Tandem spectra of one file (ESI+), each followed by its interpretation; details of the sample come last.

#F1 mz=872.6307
57.070 8 C4H9+
143.107 11 C8H15O2+
171.138 100 C10H19O2+
184.074 3
199.169 8 C12H23O2+
227.201 95 C14H27O2+
255.233 9
Interpretation: [M+NH4]+ of C44H86O15; probably CCCCCCCCCCCC(=O)OCCOCCOCCOCCOCCOCCOCCOCCOCCOCCOCCOCCOC(=O)CCCCCCC or a near isomer. tR 7.1 min.
Possible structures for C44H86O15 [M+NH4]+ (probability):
- CCCCCCCCCCCC(=O)OCCOCCOCCOCCOCCOCCOCCOCCOCCOCCOCCOCCOC(=O)CCCCCCC, p=74%
- CCCCCCCCCCCC(=O)OCCOCCOCCOCCOCCOCCOCCOCCOCCOCCOCCOCCOC(=O)C(CC)CCCC, p=3%
- none of these, p=23%

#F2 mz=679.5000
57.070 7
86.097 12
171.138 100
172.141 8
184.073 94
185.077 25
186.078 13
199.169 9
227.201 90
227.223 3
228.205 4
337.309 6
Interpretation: Small ions: 171.138 C10H19O2+, 86.097 C5H12N+, 57.070 C4H9+. tR 7.2 min.

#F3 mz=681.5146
89.060 13 C4H9O2+
133.086 7 C6H13O3+
311.294 100 C20H39O2+
312.297 10
Interpretation: Tentatively CCCCCCCCCCCCCCCCCC(=O)OCCOCCOCCOCCOCCOCCOCCOCCOCCO or a related isomer (C36H72O11, [M+H]+). Class: Fatty Acyls. tR 6.9 min.
Possible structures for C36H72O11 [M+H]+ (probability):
- CCCCCCCCCCCCCCCCCC(=O)OCCOCCOCCOCCOCCOCCOCCOCCOCCO, p=68%
- none of these, p=32%

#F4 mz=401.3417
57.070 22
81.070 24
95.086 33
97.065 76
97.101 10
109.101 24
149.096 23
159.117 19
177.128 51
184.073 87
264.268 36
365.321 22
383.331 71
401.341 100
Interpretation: Losses from the precursor: H2O to 383.331, 2 H2O to 365.321. Small ions: 159.117 C12H15+, 149.096 C10H13O+, 109.101 C8H13+, 97.101 C7H13+, 97.065 C6H9O+, 95.086 C7H11+, 81.070 C6H9+, 57.070 C4H9+. tR 6.9 min.

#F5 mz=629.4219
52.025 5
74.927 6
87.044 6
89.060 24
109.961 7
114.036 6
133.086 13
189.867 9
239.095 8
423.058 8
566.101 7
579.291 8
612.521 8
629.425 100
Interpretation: The ion is C32H62NaO10+. This ion alone may not settle the call. tR 6.9 min.

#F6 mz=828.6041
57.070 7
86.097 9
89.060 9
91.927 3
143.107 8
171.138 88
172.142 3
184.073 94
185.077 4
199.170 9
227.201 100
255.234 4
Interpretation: Small ions: 171.138 C10H19O2+, 143.107 C8H15O2+, 89.060 C4H9O2+, 86.097 C5H12N+, 57.070 C4H9+. tR 7.1 min.

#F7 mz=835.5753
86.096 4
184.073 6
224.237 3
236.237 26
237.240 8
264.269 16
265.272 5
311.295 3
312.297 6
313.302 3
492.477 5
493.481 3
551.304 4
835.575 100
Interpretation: Small ions: 86.096 C5H12N+. tR 6.9 min.

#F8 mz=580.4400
57.070 3
59.050 3
87.044 13 C4H7O2+
103.039 7 C4H7O3+
104.107 16
143.107 9 C8H15O2+
171.138 11 C10H19O2+
184.074 22 C9H12O4+•
199.169 12 C12H23O2+
227.201 11 C14H27O2+
311.294 100 C20H39O2+
312.297 11
Interpretation: C30H62NO9+; most likely C30H58O9 as [M+NH4]+. No structure assigned. This ion alone may not settle the call. tR 6.9 min.

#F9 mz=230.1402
107.060 2 C6H7N2+
118.950 2
124.087 3 C6H10N3+
148.088 14 C8H10N3+ (loss of C4H6N2)
149.072 8
165.963 2
172.087 3 C10H10N3+ (loss of C2H6N2)
189.114 12 C10H13N4+ (loss of C2H3N)
230.141 100 C12H16N5+ precursor
Interpretation: Tentative composition C12H16N5+. Class: Diazines. tR 7.3 min.

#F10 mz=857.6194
89.060 21 C4H9O2+
133.086 11 C6H13O3+
311.294 100 C20H39O2+
312.297 7
Interpretation: Tentative composition C44H89O15+. tR 6.9 min.

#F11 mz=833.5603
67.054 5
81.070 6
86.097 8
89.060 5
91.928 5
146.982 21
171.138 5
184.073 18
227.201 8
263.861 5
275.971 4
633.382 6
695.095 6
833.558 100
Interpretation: Small ions: 171.138 C10H19O2+, 89.060 C4H9O2+, 86.097 C5H12N+, 81.070 C6H9+, 67.054 C5H7+. tR 7.1 min.

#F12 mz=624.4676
57.070 5 C4H9+
143.107 49 C8H15O2+
171.138 100 C10H19O2+
199.169 87 C12H23O2+
200.173 5
227.201 47 C14H27O2+
228.204 4
Interpretation: [M+NH4]+ of C32H62O10; best candidate, uncertain: CCCCCCCCCC(=O)OCCOCCOCCOCCOCCOCCOCCOC(=O)CCCCCCC. Class: Fatty Acyls. tR 6.9 min.
Possible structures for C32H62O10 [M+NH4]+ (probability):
- CCCCCCCCCC(=O)OCCOCCOCCOCCOCCOCCOCCOC(=O)CCCCCCC, p=53%
- CCCCCCCCCC(=O)OCCOCCOCCOCCOCCOCCOCCOC(=O)C(CC)CCCC, p=15%
- none of these, p=32%

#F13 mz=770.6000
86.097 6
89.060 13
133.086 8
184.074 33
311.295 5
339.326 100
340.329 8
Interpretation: Small ions: 133.086 C6H13O3+, 89.060 C4H9O2+, 86.097 C5H12N+. tR 7.3 min.

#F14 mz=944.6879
57.070 6 C4H9+
71.086 3
89.060 4 C4H9O2+
95.086 4
171.138 40 C10H19O2+
199.169 100 C12H23O2+
200.172 4
227.201 97 C14H27O2+
228.204 5
255.232 36 C16H31O2+
Interpretation: C48H98NO16+; most likely C48H94O16 as [M+NH4]+. No structure assigned. Class: Glycerolipids. tR 7.3 min.
Possible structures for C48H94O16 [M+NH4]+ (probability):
- CCCCCCCCCCCCCC(=O)OCCOCCOCCOCCOCCOCCOCCOCCOCCOCCOCCOCCOCCOC(=O)CCCCCCC (in silico), p=11%
- CCCCCCCCCCCC(=O)OCCOCCOCCOCCOCCOCCOCCOCCOCCOCCOCCOCCOCCOC(=O)CCCCCCCCC (in silico), p=10%
- none of these, p=79%

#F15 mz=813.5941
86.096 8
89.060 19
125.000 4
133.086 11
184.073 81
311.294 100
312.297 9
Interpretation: Small ions: 133.086 C6H13O3+, 89.060 C4H9O2+, 86.096 C5H12N+. tR 6.9 min.

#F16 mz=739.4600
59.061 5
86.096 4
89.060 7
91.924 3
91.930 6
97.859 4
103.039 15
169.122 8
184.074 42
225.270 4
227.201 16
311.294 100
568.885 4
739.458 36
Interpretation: Small ions: 169.122 C10H17O2+, 103.039 C4H7O3+, 89.060 C4H9O2+, 59.061 C2H7N2+. tR 6.9 min.

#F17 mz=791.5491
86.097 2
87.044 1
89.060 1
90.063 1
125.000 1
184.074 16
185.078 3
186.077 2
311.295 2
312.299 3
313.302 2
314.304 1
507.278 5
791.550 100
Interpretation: Small ions: 89.060 C4H9O2+, 86.097 C5H12N+. tR 6.9 min.

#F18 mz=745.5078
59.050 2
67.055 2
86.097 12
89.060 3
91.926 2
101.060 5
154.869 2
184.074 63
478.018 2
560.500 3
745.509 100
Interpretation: Small ions: 101.060 C5H9O2+, 86.097 C5H12N+. Candidate ion formulas, none certain: C39H70N4NaO8+ 0.15. tR 7.2 min.

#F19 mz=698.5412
89.060 14 C4H9O2+
133.086 8 C6H13O3+
311.294 100 C20H39O2+
312.297 10
Interpretation: [M+NH4]+ of C36H72O11; probably CCCCCCCCCCCCCCCCCC(=O)OCCOCCOCCOCCOCCOCCOCCOCCOCCO or a near isomer. Class: Fatty Acyls. tR 6.9 min.
Possible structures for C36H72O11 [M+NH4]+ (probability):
- CCCCCCCCCCCCCCCCCC(=O)OCCOCCOCCOCCOCCOCCOCCOCCOCCO, p=74%
- none of these, p=26%

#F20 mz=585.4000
109.101 1
140.068 1
261.130 5 C10H22NaO6+
275.111 2 C10H20NaO7+
299.138 6
319.136 37 C12H24NaO8+
527.390 7 C28H56NaO7+ (loss of C2H2O2)
585.398 100 C30H58NaO9+ precursor
Interpretation: Tentatively CCCCCCCCCCCCCCCCCC(=O)OCCOCCOCCOCCOCCOCC(=O)O or a related isomer (C30H58O9, [M+Na]+). Class: Carboxylic acids and derivatives. tR 7.0 min.
Possible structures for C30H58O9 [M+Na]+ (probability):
- CCCCCCCCCCCCCCCCCC(=O)OCCOCCOCCOCCOCCOCC(=O)O, p=68%
- none of these, p=32%

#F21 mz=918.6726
87.044 4
89.060 24 C4H9O2+
133.086 14 C6H13O3+
177.112 3
311.294 100 C20H39O2+
312.297 7
Interpretation: [M+NH4]+ of C46H92O16; probably CCCCCCCCCCCCCCCCCC(=O)OCCOCCOCCOCCOCCOCCOCCOCCOCCOCCOCCOCCOCCOCCO or a near isomer. Class: Fatty Acyls. tR 6.9 min.
Possible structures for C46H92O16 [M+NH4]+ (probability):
- CCCCCCCCCCCCCCCCCC(=O)OCCOCCOCCOCCOCCOCCOCCOCCOCCOCCOCCOCCOCCOCCO, p=70%
- none of these, p=30%

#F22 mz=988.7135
57.070 5 C4H9+
71.086 3
89.060 5 C4H9O2+
95.086 5 C7H11+
171.138 39 C10H19O2+
199.169 100 C12H23O2+
200.173 3
227.201 96 C14H27O2+
228.204 3
255.232 32 C16H31O2+
Interpretation: C50H102NO17+; most likely C50H98O17 as [M+NH4]+. No structure assigned. tR 7.3 min.
Possible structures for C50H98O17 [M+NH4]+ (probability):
- CCCCCCCCCCCC(=O)OCCOCCOCCOCCOCCOCCOCCOCCOCCOCCOCCOCCOCCOCCOC(=O)CCCCCCCCC (in silico), p=16%
- none of these, p=84%

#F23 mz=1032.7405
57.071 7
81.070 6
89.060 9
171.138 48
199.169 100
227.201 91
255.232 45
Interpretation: Small ions: 171.138 C10H19O2+, 89.060 C4H9O2+, 81.070 C6H9+. tR 7.3 min.

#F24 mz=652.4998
57.070 5 C4H9+
171.138 100 C10H19O2+
172.141 5
199.169 12 C12H23O2+
227.201 91 C14H27O2+
228.204 7
Interpretation: Tentatively CCCCCCCCCCCC(=O)OCCOCCOCCOCCOCCOCCOCCOC(=O)CCCCCCC or a related isomer (C34H66O10, [M+NH4]+). Class: Fatty Acyls. tR 7.2 min.
Possible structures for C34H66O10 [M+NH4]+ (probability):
- CCCCCCCCCCCC(=O)OCCOCCOCCOCCOCCOCCOCCOC(=O)CCCCCCC, p=53%
- CCCCCCCCCCCC(=O)OCCOCCOCCOCCOCCOCCOCCOC(=O)C(CC)CCCC, p=21%
- none of these, p=26%

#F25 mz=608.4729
57.070 5 C4H9+
104.107 5
171.138 99 C10H19O2+
172.141 4
184.074 6
199.169 11 C12H23O2+
227.201 100 C14H27O2+
228.204 6
Interpretation: Tentatively CCCCCCCCCCCC(=O)OCCOCCOCCOCCOCCOCCOC(=O)CCCCCCC or a related isomer (C32H62O9, [M+NH4]+). tR 7.2 min.
Possible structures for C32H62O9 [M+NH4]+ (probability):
- CCCCCCCCCCCC(=O)OCCOCCOCCOCCOCCOCCOC(=O)CCCCCCC, p=65%
- CCCCCCCCCCCC(=O)OCCOCCOCCOCCOCCOCCOC(=O)C(CC)CCCC, p=9%
- none of these, p=26%

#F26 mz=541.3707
104.107 2
217.105 1
231.084 1 C8H16NaO6+
264.268 2
275.110 25 C10H20NaO7+
276.113 1
483.253 1
483.366 4 C26H52NaO6+ (loss of C2H2O2)
541.371 100 C28H54NaO8+ precursor
Interpretation: [M+Na]+ of C28H54O8; probably CCCCCCCCCCCCCCCCCC(=O)OCCOCCOCCOCCOCC(=O)O or a near isomer. Class: Carboxylic acids and derivatives. tR 7.0 min.
Possible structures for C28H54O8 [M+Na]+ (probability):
- CCCCCCCCCCCCCCCCCC(=O)OCCOCCOCCOCCOCC(=O)O, p=78%
- none of these, p=22%

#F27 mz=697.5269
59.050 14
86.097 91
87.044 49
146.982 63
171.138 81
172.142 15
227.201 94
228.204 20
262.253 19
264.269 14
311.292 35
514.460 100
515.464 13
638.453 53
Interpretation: Losses from the precursor: C3H9N to 638.453. Small ions: 171.138 C10H19O2+, 87.044 C4H7O2+, 86.097 C5H12N+, 59.050 C3H7O+. tR 7.2 min.

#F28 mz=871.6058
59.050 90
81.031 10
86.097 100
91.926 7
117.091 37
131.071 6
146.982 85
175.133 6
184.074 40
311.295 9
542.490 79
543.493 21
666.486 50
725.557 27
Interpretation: Small ions: 131.071 C6H11O3+, 117.091 C6H13O2+, 86.097 C5H12N+, 59.050 C3H7O+. tR 7.3 min.

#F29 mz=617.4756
59.050 5 C3H7O+
89.060 2
123.139 2
337.235 46 C18H34NaO4+
339.251 38 C18H36NaO4+
463.884 3
484.731 3
617.475 100 C36H66NaO6+ precursor
Interpretation: Tentative composition C36H66NaO6+. tR 7.1 min.

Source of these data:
Species: Homo sapiens
Instrument: Q Exactive
Preparation in this study: DDA LC-MS/MS on Q Exactive; plasma (NIST SRM 1950) alone or spiked with PEG or swab extract.
Study design: Evaluation dataset for a computational Kendrick mass filter that removes oligomer (polymer) ions from mass spectra. Runs include plasma reference material, plasma spiked with polyethylene glycol or swab extract, and the polymer and swab extract alone.
Sample: material: plasma (NIST SRM 1950); treatment: spiked with swab extract; method: DDA, Q Exactive
Study: KendrickMassFilter EvaluationDataset PUBLIC
Accession: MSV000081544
